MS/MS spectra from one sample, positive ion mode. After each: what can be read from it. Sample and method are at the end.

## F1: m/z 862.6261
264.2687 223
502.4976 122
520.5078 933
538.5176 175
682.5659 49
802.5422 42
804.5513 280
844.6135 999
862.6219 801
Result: A weak lead: Hex2Cer 34:1;O2, C46H87NO13, [M+H]+. (p = 0.67). tR 5.9 min.

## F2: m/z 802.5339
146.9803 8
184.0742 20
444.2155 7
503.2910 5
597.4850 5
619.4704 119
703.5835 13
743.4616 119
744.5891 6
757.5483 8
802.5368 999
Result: Likely the lipid PC 36:5 (C44H78NO8P, [M+Na]+). (p = 0.85). tR 5.9 min.

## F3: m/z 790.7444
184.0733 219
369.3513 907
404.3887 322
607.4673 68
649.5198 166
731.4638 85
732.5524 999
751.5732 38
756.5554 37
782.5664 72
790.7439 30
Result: Ion formula probably C54H96NO2+. tR 6.2 min.

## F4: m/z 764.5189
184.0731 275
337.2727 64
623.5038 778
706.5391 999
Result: Composition C43H75NO8P+; not identified further. Class: Glycerophospholipids. (p = 0.99). tR 6.1 min.

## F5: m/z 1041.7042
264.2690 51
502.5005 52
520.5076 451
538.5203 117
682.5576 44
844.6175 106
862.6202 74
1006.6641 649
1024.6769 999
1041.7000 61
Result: Ion C52H101N2O18+, likely [M+NH4]+ of C52H97NO18; structure open. Class: Sphingolipids. (p = 0.98). tR 5.8 min.
Chance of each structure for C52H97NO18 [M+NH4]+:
  CCCCCCCCCCCCCC=CC(O)C(COC1OC(CO)C(OC2OC(CO)C(OC3OC(CO)C(O)C(O)C3O)C(O)C2O)C(O)C1O)NC(=O)CCCCCCCCCCCCCCC (30%)
  iGb3Cer d18:0/16:1, CCCCCCCCCC=CCCCCC(=O)NC(COC1OC(CO)C(OC2OC(CO)C(O)C(OC3OC(CO)C(O)C(O)C3O)C2O)C(O)C1O)C(O)CCCCCCCCCCCCCCC (9%)
  CCCCCCCCCCCCCC=CC(O)C(COC1OC(COC2OC(COC3OC(CO)C(O)C(O)C3O)C(O)C(O)C2O)C(O)C(O)C1O)NC(=O)CCCCCCCCCCCCCCC (6%)
  CCCCCCCCCCC=CCCCCCCCCCCCC(=O)NC(COC1OC(CO)C(OC2OC(CO)C(OC3OC(CO)C(O)C(O)C3O)C(O)C2O)C(O)C1O)C(O)CCCCCCC (3%)
  not listed (52%)

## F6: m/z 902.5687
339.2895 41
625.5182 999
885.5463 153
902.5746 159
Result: Ion C47H85NO13P+, likely [M+NH4]+ of C47H81O13P; structure open. Class: Glycerophospholipids. (p = 0.82). tR 5.3 min.

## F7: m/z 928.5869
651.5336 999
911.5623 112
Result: A weak lead: PI 40:6, C49H83O13P, [M+NH4]+. (p = 0.58). tR 5.9 min.

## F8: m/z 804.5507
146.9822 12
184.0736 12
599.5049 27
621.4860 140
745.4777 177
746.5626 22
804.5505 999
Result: Ion C44H80NNaO8P+, likely [M+Na]+ of C44H80NO8P; structure open. Class: Glycerophospholipids. (p = 0.74). tR 6.1 min.

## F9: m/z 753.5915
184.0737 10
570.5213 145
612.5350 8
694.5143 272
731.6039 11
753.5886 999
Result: Likely the lipid SM 36:1;O2 (C41H83N2O6P, [M+Na]+). (p = 0.90). tR 6.7 min.

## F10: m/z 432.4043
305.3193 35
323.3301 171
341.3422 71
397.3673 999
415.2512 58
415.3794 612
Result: A weak lead: MG 22:0, C25H50O4, [M+NH4]+. (p = 0.66). tR 5.7 min.

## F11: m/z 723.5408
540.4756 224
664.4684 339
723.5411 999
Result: A weak lead: SM 34:2;O2, C39H77N2O6P, [M+Na]+. (p = 0.55). tR 5.4 min.

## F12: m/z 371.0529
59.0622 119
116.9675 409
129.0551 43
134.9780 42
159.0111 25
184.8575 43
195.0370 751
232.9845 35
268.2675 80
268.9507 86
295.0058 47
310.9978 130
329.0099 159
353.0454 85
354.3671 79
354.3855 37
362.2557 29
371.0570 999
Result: Reads as metal adduct ion. (p = 0.78). tR 5.9 min.

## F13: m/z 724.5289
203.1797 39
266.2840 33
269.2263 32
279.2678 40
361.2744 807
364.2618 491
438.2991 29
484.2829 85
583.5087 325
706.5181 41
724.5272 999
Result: A weak lead: PE O-36:5, C41H74NO7P, [M+H]+. (p = 0.59). tR 6.7 min.

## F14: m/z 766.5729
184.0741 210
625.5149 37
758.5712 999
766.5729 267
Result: Composition C44H81NO7P+; not identified further. Some main peaks are unassigned, so the spectrum may be mixed. tR 6.4 min.

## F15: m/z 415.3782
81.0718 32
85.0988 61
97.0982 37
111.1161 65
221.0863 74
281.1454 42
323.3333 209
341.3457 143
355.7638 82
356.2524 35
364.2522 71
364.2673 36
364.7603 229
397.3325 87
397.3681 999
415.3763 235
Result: A weak lead: MG 22:0, C25H50O4, [M+H]+. A better scan would help confirm this. (p = 0.54). tR 5.6 min.

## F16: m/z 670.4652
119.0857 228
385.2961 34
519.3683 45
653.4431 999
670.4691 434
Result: Ion C40H64NO7+, likely [M+NH4]+ of C40H60O7; structure open. (p = 0.79). tR 5.5 min.
Chance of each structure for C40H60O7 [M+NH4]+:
  CCCCCCCCCCCCCCCCCC(=O)OCC(O)C1OC(c2ccc(C)cc2)OC2COC(c3ccc(C)cc3)OC21 (30%)
  CCCCCCCCCCCCCCCCCC(=O)OCC(O)C1OC(c2ccc(C)c(C)c2)OC2COC(c3ccccc3)OC21 (in silico) (3%)
  CCCCCCCCCCCCCCCC(=O)OCC(O)C1OC(c2ccc(CC)cc2)OC2COC(c3ccc(CC)cc3)OC21 (in silico) (3%)
  not listed (64%)

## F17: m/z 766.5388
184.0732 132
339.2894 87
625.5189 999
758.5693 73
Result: Composition C43H77NO8P+; not identified further. tR 6.6 min.

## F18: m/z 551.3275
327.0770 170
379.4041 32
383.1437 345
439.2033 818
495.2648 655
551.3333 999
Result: [M+H]+ of C34H47O4P; best candidate, uncertain: bis(2,4-ditert-butylphenyl) phenyl phosphate, CC(C)(C)c1ccc(OP(=O)(Oc2ccccc2)Oc2ccc(C(C)(C)C)cc2C(C)(C)C)c(C(C)(C)C)c1. Class: Organic phosphoric acids and derivatives. (p = 0.55). tR 5.8 min.
Chance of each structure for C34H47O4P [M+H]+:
  bis(2,4-ditert-butylphenyl) phenyl phosphate, CC(C)(C)c1ccc(OP(=O)(Oc2ccccc2)Oc2ccc(C(C)(C)C)cc2C(C)(C)C)c(C(C)(C)C)c1 (55%)
  not listed (45%)

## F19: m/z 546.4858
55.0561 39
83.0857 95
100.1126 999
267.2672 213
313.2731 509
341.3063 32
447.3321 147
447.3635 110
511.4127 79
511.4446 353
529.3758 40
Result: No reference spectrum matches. No confident formula. Fragments with one fitting formula: 100.1126 C6H14N+, 83.0857 C6H11+. tR 5.6 min.

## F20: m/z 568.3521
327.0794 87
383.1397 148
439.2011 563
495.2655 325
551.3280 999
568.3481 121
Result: Ion C34H51NO4P+, likely [M+NH4]+ of C34H47O4P; structure open. (p = 0.90). tR 5.8 min.
Chance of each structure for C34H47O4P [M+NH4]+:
  bis(2,4-ditert-butylphenyl) phenyl phosphate, CC(C)(C)c1ccc(OP(=O)(Oc2ccccc2)Oc2ccc(C(C)(C)C)cc2C(C)(C)C)c(C(C)(C)C)c1 (22%)
  CC(C)(C)c1ccc(OP(=O)(Oc2ccc(C(C)(C)C)cc2)Oc2ccc(C(C)(C)C)cc2C(C)(C)C)cc1 (in silico) (12%)
  not listed (66%)

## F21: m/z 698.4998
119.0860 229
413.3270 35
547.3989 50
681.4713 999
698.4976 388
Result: Ion formula probably C42H68NO7+. (p = 0.58). tR 6.2 min.
Chance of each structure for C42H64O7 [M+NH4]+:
  CCCCCCCCCCCCCCCCCC(=O)OCC(O)C1OC(c2ccc(C)c(C)c2)OC2COC(c3ccc(C)c(C)c3)OC21 (14%)
  not listed (86%)

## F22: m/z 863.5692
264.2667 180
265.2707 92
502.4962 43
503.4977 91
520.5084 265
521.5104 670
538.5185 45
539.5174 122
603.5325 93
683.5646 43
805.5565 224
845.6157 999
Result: Ion formula probably C45H84O13P+. tR 5.9 min.

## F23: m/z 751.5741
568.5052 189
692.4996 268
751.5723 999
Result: Ion C41H81N2NaO6P+, likely [M+Na]+ of C41H81N2O6P; structure open. Class: Sphingolipids. (p = 0.83). tR 6.2 min.

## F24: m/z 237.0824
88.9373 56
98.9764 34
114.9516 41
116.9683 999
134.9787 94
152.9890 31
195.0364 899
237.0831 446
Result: Reads as calcium adduct ion (CaC8H21O3S+). (p = 0.93). tR 5.7 min.

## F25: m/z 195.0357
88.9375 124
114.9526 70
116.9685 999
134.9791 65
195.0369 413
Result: Reads as inorganic or metal-containing ion. (p = 0.80). tR 5.7 min.

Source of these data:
Organism or sample type: Homo sapiens
Study design: Fasted plasma from bipolar disorder patients and healthy controls was profiled by lipidomics after a 7-day diet journaling period. The aim is to find differences in lipid concentrations between bipolar and control subjects while correcting for diet, age, gender and medication.
Clinical group: bipolar disorder (type I)
Material: fasted plasma
Method: positive mode QTOF
Data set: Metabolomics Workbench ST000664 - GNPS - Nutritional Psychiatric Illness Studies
